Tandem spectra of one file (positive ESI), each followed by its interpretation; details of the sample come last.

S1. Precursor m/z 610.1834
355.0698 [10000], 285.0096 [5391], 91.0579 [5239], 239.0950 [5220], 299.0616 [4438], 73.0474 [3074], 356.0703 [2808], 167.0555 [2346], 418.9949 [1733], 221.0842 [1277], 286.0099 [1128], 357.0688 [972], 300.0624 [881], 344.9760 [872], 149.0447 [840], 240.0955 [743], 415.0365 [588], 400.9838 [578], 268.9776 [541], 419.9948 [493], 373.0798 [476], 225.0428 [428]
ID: Likely siloxane background ion. Confidence 0.95. Observed at 99 s.

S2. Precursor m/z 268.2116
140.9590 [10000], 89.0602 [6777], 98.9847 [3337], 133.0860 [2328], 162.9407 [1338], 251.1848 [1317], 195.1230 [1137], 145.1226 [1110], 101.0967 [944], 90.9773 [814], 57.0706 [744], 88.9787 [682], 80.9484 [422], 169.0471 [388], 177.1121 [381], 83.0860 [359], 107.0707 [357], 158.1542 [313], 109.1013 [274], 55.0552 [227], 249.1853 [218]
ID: Ion formula C12H30NO5+; adduct and structure open. Much of the strong signal is not assigned to this ion. Observed at 101 s.

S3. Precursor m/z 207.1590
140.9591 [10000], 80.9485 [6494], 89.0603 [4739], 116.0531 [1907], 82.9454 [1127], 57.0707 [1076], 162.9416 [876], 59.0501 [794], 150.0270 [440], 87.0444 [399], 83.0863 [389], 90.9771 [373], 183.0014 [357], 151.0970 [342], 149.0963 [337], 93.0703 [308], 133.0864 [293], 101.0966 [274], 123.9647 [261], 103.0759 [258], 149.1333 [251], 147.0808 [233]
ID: Ion formula C10H23O4+; adduct and structure open. Much of the strong signal is not assigned to this ion. Observed at 101 s.

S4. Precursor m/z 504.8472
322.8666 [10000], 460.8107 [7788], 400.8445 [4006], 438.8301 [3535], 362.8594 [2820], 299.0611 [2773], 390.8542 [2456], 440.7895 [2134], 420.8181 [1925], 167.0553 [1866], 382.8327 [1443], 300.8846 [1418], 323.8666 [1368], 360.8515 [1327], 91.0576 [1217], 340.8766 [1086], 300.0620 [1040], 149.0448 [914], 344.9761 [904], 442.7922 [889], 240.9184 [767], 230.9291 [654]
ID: Likely inorganic or metal-containing ion. Confidence 0.80. Observed at 104 s.

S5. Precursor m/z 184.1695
102.0917 [10000] = C5H12NO+ (C6H10 lost), 184.1695 [2993] = C11H22NO+ (precursor), 114.9565 [760], 117.9799 [716], 103.0950 [578], 161.9701 [547], 132.9666 [519], 113.9636 [508], 182.1906 [476], 107.0860 [468] = C8H11+ (C3H11NO lost), 167.1073 [392], 115.9643 [364], 123.0808 [313], 125.0968 [310]
ID: Likely formula C11H21NO ([M+H]+, ion C11H22NO+). Confidence 0.79. Observed at 106 s.

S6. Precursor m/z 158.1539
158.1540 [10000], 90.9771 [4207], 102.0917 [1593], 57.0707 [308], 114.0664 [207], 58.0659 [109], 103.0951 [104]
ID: Likely formula C9H19NO ([M+H]+, ion C9H20NO+). Observed at 109 s.

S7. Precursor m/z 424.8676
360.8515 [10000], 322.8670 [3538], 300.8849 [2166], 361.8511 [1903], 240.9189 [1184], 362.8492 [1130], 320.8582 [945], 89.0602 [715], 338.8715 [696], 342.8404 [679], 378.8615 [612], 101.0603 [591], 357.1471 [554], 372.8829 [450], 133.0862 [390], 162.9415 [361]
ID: Likely inorganic or metal-containing ion. Confidence 0.80. Observed at 112 s.

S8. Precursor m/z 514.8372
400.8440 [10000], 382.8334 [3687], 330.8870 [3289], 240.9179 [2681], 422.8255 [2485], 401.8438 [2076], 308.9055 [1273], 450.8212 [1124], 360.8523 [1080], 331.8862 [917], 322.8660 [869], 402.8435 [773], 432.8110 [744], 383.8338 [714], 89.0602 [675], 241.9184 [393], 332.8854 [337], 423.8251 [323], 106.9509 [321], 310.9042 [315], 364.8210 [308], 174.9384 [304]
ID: Likely inorganic or metal-containing ion. Confidence 0.80. Observed at 112 s.

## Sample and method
Species: Thalassiosira weissflogii
Acquired on: Q Exactive Plus
Treatment: hydrogen peroxide hydrolysis (3% H2O2, 50 C, 8 h)
Material: mannose-rich polymer (slime)
Title: Cut slime Mannose partlial hydrolysis 1-10dilution LC-MS HILIC Orbitrap pos+neg MSMStop5
